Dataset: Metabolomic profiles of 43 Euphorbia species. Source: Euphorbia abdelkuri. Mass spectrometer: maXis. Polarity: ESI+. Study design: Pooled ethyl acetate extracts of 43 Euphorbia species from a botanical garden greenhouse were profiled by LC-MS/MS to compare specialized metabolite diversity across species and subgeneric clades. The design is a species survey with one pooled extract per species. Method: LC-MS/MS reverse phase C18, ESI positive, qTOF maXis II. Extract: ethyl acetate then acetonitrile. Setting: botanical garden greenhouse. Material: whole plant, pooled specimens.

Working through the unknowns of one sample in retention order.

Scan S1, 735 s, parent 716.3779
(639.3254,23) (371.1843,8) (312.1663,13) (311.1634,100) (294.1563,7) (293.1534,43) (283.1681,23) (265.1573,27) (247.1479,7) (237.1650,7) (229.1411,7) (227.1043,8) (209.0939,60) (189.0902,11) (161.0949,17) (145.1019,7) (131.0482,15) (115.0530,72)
Likely formula C42H50O9 ([M+NH4]+, ion C42H54NO9+).
Peaks: 115.0530: C9H7+; 131.0482: C9H7O+; 161.0949: C11H13O+; 189.0902: C12H13O2+; 209.0939: C15H13O+; 227.1043: C15H15O2+; 229.1411: C12H21O4+; 265.1573: C19H21O+; 283.1681: C19H23O2+; 311.1634: C20H23O3+; 371.1843: C22H27O5+; 639.3254: C40H47O7+ loss of C2H7NO2

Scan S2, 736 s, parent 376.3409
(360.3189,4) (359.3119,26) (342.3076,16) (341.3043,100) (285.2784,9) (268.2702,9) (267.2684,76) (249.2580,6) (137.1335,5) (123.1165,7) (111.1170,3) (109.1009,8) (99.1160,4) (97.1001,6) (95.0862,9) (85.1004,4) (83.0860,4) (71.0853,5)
A weak lead: MG 18:0, C21H42O4, [M+NH4]+. A better scan would help confirm this.
Peaks: 71.0853: C5H11+; 85.1004: C6H13+; 97.1001: C7H13+; 109.1009: C8H13+; 123.1165: C9H15+; 341.3043: C21H41O3+ loss of H2O + NH3; 359.3119: C21H43O4+ loss of NH3

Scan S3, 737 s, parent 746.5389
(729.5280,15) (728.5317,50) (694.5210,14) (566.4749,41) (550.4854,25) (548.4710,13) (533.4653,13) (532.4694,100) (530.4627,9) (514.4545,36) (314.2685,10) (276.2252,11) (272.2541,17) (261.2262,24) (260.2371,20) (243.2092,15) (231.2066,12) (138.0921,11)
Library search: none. Formula: undetermined. Mass differences fit C6H12O6 to 566.4749.

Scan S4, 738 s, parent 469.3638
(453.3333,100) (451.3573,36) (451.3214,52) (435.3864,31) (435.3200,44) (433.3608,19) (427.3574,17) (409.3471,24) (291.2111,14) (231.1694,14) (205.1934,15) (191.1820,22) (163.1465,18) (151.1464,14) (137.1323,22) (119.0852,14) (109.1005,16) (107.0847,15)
The ion is C31H49O3+. A better scan would help confirm this.

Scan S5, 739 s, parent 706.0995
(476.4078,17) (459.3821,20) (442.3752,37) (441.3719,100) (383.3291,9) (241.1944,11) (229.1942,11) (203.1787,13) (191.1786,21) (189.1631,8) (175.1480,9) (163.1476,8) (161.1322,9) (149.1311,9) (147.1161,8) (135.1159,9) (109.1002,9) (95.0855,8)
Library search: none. Formula: undetermined. Small ions: 163.1476 C12H19+, 147.1161 C11H15+, 135.1159 C10H15+, 109.1002 C8H13+, 95.0855 C7H11+.

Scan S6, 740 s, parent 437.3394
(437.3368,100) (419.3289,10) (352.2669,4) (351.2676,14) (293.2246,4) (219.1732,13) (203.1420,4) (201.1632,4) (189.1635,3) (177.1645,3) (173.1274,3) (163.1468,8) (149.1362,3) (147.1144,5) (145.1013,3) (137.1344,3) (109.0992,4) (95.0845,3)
The ion is C30H45O2+.

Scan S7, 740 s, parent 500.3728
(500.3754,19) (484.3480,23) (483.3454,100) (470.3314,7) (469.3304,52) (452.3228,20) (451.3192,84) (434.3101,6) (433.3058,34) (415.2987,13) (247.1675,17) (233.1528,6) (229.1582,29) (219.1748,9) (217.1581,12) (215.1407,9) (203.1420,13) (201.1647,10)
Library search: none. Formula: undetermined. Mass differences fit NH3 to 483.3454, CH5N to 469.3304.

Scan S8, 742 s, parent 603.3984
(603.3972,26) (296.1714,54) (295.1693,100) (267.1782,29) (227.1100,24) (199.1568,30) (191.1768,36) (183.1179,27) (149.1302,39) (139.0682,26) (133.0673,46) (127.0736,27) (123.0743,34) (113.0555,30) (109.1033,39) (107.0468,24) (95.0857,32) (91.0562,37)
Tentative composition C34H55N2O7+. This ion alone may not settle the call.

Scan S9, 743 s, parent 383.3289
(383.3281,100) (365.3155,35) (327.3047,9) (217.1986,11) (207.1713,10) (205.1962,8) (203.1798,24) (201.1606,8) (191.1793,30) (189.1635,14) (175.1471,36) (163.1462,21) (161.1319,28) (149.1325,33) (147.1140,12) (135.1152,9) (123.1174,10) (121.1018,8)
The ion is C27H43O+. A better scan would help confirm this.

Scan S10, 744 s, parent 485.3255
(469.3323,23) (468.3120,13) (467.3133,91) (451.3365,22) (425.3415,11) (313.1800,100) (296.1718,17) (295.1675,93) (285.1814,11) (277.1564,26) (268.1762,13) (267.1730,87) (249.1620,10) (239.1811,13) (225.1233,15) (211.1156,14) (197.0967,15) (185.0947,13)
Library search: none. Formula: undetermined. Mass differences fit H2O to 467.3133, H2S to 451.3365.

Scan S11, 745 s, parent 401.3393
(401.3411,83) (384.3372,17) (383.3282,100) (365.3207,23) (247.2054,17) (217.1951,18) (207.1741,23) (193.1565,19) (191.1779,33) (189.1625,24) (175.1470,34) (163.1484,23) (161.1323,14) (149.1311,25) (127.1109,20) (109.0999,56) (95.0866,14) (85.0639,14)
Likely formula C27H44O2 ([M+H]+, ion C27H45O2+).
Peaks: 85.0639: C5H9O+; 109.0999: C8H13+; 127.1109: C8H15O+; 161.1323: C12H17+; 175.1470: C13H19+; 189.1625: C14H21+; 193.1565: C13H21O+; 383.3282: C27H43O+ loss of H2O; 384.3372: C27H44O+•; 401.3411: C27H45O2+ (precursor)
Candidates for C27H44O2 [M+H]+, with the chance of each: 0.10 CC1(C)C(O)CCC2(C)C1CCC1(C)C2CCC2C1(C)CCC1(C)CCC3OC321; 0.09 CC12CCC(=O)C1C1CCC3C4(C)CCC(O)C(C)(C)C4CCC3(C)C1(C)CC2; 0.81 something else

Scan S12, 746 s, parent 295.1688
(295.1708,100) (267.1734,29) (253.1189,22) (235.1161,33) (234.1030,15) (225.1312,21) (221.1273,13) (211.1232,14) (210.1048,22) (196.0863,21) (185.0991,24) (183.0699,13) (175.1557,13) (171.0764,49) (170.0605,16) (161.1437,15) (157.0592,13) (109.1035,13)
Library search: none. Formula: undetermined. Mass differences fit CO to 267.1734.

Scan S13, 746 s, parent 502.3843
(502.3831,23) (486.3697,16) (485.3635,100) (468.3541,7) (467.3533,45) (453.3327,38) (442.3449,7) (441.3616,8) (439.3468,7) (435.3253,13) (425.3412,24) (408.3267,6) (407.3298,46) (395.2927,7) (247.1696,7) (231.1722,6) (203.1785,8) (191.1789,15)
Likely formula C31H48O4 ([M+NH4]+, ion C31H52NO4+).

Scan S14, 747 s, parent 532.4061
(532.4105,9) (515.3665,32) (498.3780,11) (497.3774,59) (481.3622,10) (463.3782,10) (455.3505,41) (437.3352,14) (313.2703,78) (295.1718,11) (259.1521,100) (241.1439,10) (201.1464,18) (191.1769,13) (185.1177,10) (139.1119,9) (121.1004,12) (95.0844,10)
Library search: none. Formula: undetermined. Small ions: 95.0844 C7H11+.

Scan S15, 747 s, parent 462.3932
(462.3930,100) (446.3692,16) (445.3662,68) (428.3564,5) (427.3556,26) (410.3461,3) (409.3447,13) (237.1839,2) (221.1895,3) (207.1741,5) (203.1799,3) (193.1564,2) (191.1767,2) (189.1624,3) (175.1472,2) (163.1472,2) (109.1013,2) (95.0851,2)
Likely formula C29H48O3 ([M+NH4]+, ion C29H52NO3+).
Peaks: 221.1895: C15H25O+; 409.3447: C29H45O+ loss of 2 H2O + NH3; 427.3556: C29H47O2+ loss of H2O + NH3; 445.3662: C29H49O3+ loss of NH3; 462.3930: C29H52NO3+ (precursor)

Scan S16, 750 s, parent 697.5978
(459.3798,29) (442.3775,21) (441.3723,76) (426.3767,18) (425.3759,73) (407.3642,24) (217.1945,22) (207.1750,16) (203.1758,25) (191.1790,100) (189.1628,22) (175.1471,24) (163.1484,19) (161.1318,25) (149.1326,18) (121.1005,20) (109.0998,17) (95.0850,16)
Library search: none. Formula: undetermined. Small ions: 161.1318 C12H17+, 109.0998 C8H13+, 95.0850 C7H11+.

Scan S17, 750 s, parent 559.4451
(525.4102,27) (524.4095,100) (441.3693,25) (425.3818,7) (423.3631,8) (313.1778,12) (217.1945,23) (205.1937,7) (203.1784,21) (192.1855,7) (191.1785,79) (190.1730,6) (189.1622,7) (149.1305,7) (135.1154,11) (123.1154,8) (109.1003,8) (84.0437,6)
Likely formula C34H55NO4 ([M+NH4]+, ion C34H59N2O4+).
Peaks: 84.0437: C4H6NO+; 109.1003: C8H13+; 123.1154: C9H15+; 135.1154: C10H15+; 189.1622: C14H21+; 203.1784: C15H23+; 205.1937: C15H25+; 217.1945: C16H25+; 441.3693: C30H49O2+ loss of C4H10N2O2

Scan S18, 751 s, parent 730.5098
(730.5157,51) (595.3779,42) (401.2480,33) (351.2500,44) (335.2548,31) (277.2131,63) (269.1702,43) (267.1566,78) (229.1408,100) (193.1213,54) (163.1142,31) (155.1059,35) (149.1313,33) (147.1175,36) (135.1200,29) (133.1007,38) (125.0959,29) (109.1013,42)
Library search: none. Formula: undetermined. Small ions: 155.1059 C9H15O2+, 133.1007 C10H13+, 125.0959 C8H13O+.

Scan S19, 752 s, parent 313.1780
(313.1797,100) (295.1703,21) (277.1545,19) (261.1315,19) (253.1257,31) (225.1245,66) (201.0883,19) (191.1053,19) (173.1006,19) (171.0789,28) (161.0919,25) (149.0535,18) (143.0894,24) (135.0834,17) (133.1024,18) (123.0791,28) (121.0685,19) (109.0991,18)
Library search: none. Formula: undetermined.

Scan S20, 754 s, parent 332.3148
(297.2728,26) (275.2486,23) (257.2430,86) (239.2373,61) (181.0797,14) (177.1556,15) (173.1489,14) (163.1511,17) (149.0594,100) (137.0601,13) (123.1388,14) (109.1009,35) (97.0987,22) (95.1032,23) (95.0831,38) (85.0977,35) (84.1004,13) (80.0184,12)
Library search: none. Formula: undetermined. Small ions: 109.1009 C8H13+.

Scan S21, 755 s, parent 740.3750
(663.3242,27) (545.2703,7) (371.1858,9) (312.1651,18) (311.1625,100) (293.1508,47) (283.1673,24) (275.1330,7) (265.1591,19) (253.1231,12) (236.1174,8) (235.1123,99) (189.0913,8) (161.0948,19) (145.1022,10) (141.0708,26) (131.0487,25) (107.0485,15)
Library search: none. Formula: undetermined. Small ions: 107.0485 C7H7O+.

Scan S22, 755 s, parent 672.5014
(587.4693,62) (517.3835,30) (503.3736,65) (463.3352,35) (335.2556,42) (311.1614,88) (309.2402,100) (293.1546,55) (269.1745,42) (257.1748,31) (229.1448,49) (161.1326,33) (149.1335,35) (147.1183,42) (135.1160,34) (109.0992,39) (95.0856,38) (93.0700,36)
Tentative composition C37H70NO9+.
Peaks: 93.0700: C7H9+; 95.0856: C7H11+; 135.1160: C10H15+; 229.1448: C15H19NO+•; 257.1748: C17H23NO+•; 269.1745: C18H23NO+•; 309.2402: C19H33O3+; 311.1614: C20H23O3+; 335.2556: C21H35O3+

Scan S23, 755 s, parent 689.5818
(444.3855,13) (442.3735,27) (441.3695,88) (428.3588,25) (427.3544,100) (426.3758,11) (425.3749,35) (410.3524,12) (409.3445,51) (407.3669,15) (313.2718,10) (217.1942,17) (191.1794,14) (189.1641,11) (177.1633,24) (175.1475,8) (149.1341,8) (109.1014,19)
Tentative composition C47H77O3+.
Peaks: 109.1014: C8H13+; 175.1475: C13H19+; 177.1633: C13H21+; 217.1942: C16H25+; 313.2718: C19H37O3+; 409.3445: C29H45O+; 410.3524: C29H46O+•; 425.3749: C30H49O+; 427.3544: C29H47O2+; 441.3695: C30H49O2+

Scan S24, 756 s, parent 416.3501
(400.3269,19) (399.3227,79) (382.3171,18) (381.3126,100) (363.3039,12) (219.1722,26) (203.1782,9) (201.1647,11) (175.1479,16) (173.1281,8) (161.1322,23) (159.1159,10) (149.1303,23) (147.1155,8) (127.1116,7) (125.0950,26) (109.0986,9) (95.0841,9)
Likely formula C27H42O2 ([M+NH4]+, ion C27H46NO2+).
Peaks: 95.0841: C7H11+; 125.0950: C8H13O+; 127.1116: C8H15O+; 147.1155: C11H15+; 159.1159: C12H15+; 161.1322: C12H17+; 175.1479: C13H19+; 203.1782: C15H23+; 219.1722: C15H23O+ loss of C12H23NO; 363.3039: C27H39+ loss of 2 H2O + NH3; 381.3126: C27H41O+ loss of H2O + NH3; 399.3227: C27H43O2+ loss of NH3

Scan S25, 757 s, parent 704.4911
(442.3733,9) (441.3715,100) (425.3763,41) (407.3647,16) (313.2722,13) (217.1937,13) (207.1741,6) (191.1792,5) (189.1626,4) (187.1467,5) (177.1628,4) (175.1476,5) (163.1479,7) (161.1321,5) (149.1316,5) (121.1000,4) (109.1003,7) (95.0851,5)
Likely formula C37H66O11 ([M+NH4]+, ion C37H70NO11+). Some main peaks are unassigned, so the spectrum may be mixed.
